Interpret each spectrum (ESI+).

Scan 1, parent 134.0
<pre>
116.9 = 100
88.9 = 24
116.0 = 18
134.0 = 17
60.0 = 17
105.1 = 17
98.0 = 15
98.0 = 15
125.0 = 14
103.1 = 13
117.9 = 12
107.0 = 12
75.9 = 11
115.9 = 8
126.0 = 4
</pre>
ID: Likely inorganic or metal-containing ion. Confidence 0.65. tR 307 s.

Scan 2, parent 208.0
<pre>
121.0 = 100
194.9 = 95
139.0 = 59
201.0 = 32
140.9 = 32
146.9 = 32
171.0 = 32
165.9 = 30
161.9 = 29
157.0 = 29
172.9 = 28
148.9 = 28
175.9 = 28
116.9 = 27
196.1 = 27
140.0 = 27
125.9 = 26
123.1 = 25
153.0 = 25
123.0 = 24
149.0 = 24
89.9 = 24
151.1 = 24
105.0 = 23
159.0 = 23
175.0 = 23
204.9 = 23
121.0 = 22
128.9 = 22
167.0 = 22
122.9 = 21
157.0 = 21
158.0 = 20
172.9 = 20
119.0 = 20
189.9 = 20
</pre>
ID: Likely inorganic or metal-containing ion. Confidence 0.65. tR 802 s.

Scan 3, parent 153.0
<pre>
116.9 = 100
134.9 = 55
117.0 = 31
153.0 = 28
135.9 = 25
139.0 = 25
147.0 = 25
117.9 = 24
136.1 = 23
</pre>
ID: Likely inorganic or metal-containing ion. Confidence 0.80. tR 802 s.

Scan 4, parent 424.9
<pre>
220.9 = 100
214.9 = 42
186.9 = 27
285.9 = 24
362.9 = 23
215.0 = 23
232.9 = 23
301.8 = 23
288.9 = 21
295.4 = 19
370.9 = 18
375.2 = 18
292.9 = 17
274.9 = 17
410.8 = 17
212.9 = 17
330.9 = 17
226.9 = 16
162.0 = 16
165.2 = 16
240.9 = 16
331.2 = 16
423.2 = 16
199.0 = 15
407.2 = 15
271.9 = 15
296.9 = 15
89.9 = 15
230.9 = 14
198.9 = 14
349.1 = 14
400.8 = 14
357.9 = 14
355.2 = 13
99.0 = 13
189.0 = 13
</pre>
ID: Likely inorganic or metal-containing ion. Confidence 0.65. tR 794 s.

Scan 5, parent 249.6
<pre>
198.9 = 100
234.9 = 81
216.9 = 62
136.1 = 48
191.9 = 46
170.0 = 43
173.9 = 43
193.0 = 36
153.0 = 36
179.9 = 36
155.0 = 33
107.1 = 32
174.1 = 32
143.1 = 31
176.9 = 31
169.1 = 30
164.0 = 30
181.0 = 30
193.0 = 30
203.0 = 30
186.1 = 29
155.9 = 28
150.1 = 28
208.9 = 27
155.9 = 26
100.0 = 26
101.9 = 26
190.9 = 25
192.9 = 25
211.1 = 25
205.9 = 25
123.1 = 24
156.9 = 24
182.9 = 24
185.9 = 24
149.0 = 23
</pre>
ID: Likely inorganic or metal-containing ion. Confidence 0.65. tR 262 s.

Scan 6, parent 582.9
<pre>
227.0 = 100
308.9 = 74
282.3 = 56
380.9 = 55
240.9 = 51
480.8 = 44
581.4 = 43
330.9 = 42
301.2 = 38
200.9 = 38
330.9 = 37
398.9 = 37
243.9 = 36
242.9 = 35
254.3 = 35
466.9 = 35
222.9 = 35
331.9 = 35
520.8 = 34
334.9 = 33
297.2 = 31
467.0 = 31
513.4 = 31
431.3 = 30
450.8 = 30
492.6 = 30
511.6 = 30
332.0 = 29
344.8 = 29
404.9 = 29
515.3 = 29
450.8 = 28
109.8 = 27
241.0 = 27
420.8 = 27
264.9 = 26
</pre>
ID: Likely inorganic or metal-containing ion. Confidence 0.65. tR 590 s.

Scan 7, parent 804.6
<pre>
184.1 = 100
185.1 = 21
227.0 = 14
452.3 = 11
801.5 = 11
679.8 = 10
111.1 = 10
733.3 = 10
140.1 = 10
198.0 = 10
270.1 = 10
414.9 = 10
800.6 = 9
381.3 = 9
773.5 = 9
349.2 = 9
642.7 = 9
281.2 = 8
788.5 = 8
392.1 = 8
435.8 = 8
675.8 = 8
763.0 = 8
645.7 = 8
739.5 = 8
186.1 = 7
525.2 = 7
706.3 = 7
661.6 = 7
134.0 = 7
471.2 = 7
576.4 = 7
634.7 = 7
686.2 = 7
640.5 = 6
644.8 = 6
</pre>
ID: Ion C46H79NO8P+, likely [M+H]+ of C46H78NO8P; structure open. Confidence 0.74. tR 523 s.

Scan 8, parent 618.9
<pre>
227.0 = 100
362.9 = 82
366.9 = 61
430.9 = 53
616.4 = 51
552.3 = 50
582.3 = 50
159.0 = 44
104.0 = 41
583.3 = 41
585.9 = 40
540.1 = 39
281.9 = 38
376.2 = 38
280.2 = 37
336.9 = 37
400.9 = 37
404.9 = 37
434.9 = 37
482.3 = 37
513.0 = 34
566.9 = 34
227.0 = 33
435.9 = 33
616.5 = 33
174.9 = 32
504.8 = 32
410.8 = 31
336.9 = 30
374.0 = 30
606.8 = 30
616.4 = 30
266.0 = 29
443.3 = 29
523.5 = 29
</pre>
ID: Likely inorganic or metal-containing ion. Confidence 0.65. tR 789 s.

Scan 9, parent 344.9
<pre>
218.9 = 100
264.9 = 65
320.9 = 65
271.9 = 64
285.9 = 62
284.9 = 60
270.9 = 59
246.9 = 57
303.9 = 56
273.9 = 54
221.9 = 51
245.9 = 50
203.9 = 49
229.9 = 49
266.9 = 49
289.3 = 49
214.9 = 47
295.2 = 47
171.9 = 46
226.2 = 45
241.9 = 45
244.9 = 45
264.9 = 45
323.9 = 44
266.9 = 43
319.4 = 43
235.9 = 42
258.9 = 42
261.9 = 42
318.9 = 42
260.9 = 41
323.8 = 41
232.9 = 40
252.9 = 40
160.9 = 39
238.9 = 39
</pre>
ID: Likely inorganic or metal-containing ion. Confidence 0.65. tR 803 s.

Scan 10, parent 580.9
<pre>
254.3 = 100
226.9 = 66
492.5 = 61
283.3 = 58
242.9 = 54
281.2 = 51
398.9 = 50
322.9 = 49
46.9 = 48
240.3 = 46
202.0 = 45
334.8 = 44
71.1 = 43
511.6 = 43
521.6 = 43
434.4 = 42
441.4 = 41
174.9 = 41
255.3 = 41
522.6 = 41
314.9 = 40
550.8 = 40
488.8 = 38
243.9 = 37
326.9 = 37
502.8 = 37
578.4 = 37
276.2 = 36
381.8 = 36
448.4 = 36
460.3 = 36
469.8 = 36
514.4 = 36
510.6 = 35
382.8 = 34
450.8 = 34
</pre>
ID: Likely inorganic or metal-containing ion. Confidence 0.65. tR 606 s.

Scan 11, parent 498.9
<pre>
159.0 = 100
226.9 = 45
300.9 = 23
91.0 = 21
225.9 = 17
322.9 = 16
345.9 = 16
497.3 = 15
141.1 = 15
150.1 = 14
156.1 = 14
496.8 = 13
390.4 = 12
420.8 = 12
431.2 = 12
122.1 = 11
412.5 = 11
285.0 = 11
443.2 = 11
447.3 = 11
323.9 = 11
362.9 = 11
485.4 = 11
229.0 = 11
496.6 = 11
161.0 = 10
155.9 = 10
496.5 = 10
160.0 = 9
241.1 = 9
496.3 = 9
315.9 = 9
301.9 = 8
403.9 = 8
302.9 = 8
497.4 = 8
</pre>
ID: Likely inorganic or metal-containing ion. Confidence 0.65. tR 605 s.

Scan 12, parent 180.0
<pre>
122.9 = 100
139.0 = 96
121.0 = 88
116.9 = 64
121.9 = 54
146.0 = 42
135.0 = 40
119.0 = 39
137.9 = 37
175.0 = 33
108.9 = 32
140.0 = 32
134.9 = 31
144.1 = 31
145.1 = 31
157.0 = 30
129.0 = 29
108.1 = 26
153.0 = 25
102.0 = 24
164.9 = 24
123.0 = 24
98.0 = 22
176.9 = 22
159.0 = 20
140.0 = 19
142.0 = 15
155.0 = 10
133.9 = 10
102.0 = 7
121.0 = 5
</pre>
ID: Likely inorganic or metal-containing ion. Confidence 0.65. tR 309 s.

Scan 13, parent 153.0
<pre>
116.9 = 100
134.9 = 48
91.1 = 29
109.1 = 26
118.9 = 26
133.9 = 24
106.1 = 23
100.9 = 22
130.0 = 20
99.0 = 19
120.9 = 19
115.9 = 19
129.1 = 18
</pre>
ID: Likely inorganic or metal-containing ion. Confidence 0.65. tR 244 s.

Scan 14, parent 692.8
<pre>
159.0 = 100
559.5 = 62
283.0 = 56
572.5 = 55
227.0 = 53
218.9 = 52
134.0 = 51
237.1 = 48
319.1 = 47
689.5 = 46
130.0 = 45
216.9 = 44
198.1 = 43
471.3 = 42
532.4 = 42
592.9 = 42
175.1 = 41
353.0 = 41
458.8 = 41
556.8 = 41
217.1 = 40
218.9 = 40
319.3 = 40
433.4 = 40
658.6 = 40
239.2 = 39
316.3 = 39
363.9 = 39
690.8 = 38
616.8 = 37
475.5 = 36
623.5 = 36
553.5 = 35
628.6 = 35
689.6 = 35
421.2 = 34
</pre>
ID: Likely inorganic or metal-containing ion. Confidence 0.65. tR 729 s.

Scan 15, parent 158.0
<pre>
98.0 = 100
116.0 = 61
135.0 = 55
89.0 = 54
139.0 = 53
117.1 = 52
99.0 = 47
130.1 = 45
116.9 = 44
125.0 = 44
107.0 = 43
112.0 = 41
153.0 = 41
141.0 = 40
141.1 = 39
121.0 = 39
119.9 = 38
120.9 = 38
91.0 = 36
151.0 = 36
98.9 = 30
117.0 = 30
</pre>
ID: Likely inorganic or metal-containing ion. Confidence 0.65. tR 395 s.

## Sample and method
Organisms in the study include: Acropora yongei, Pocillopora damicornis, Bryopsis, Halimeda
Acquired on: maXis
Method: maXis instrument
Study: coral-algae laboratory interaction experiments
Tags: coral, algae
